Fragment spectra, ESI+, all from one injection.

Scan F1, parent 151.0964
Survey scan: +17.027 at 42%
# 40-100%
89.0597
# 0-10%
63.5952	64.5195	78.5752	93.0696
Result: Likely Triethylene glycol, OCCOCCOCCO (C6H14O4, [M+H]+). Class: Organooxygen compounds. Elutes at 1.7 min. Energy setting: 57.
Ranked candidates for C6H14O4 [M+H]+: Triethylene glycol, OCCOCCOCCO: 0.79 | something else: 0.21

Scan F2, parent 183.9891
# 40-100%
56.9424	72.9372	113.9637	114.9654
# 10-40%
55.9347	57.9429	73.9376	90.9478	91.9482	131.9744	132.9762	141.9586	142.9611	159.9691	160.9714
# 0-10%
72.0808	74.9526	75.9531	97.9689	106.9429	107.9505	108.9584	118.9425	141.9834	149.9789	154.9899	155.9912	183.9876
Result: Reads as inorganic or metal-containing ion. Elutes at 1.6 min. Energy setting: 57.

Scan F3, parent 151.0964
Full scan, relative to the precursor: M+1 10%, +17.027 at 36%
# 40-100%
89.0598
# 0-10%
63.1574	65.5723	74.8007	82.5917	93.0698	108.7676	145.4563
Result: Likely Triethylene glycol, OCCOCCOCCO (C6H14O4, [M+H]+). Class: Organooxygen compounds. Elutes at 1.6 min. Energy setting: 57.
Ranked candidates for C6H14O4 [M+H]+: Triethylene glycol, OCCOCCOCCO: 0.79 | something else: 0.21

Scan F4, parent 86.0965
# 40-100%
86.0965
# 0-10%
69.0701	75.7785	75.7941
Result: Losses from the precursor: NH3 to 69.0701. Composition C5H12N+; not identified further. This scan alone may not settle the call. Elutes at 1.6 min. Energy setting: 57.

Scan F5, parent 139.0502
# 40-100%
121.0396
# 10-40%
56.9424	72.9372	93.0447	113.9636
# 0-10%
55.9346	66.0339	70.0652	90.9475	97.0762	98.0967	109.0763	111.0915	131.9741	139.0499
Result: Losses from the precursor: H2O to 121.0396. C6H7N2O2+; most likely C6H6N2O2 as [M+H]+. No structure assigned. This scan alone may not settle the call. The spectrum may be mixed. Elutes at 1.7 min. Energy setting: 57.
Ranked candidates for C6H6N2O2 [M+H]+: Urocanic acid, O=C(O)C=Cc1cnc[nH]1: 0.15 | 2-aminonicotinic acid, Nc1ncccc1C(=O)O: 0.04 | something else: 0.81

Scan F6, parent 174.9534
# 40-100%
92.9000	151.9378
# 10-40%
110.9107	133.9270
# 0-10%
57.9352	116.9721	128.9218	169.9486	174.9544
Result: Reads as inorganic or metal-containing ion. Elutes at 1.6 min. Energy setting: 57.

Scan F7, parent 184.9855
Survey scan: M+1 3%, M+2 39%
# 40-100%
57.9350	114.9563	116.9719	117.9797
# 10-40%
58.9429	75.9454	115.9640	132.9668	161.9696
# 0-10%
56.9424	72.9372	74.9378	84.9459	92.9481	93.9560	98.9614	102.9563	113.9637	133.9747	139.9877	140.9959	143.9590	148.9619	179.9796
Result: Reads as inorganic or metal-containing ion. Elutes at 1.6 min. Energy setting: 57.

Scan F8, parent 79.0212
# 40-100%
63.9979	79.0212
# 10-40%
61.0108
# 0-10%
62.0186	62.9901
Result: Losses from the precursor: H2O to 61.0108. Best structure, with high confidence: Dimethyl sulfoxide, C[S+](C)[O-] (C2H6OS, [M+H]+). Elutes at 1.6 min. Energy setting: 57.
Ranked candidates for C2H6OS [M+H]+: Dimethyl sulfoxide, C[S+](C)[O-]: 0.90 | something else: 0.10

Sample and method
Organism or sample type: Homo sapiens
Mass spectrometer: Thermo Q Exactive HF hybrid Orbitrap
Study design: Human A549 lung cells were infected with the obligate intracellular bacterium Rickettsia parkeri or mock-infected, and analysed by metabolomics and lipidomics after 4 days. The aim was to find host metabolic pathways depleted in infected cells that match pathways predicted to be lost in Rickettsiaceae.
Sample: strain: A549; treatment: mock infection (DMEM only); time: 4 days; material: A549 cells; genotype: Human
Project: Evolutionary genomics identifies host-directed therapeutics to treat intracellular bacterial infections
